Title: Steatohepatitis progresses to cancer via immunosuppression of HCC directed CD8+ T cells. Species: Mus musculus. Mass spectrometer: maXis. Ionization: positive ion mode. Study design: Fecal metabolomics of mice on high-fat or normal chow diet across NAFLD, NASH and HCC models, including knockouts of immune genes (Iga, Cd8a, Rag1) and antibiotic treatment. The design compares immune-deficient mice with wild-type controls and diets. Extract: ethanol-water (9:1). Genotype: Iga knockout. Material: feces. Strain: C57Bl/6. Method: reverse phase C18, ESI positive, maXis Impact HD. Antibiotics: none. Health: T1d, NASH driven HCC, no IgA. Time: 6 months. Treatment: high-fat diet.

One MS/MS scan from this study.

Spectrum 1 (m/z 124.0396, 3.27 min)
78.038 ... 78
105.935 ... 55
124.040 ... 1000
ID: Ion formula C6H6NO2+; adduct and structure open. A better scan would help confirm this.
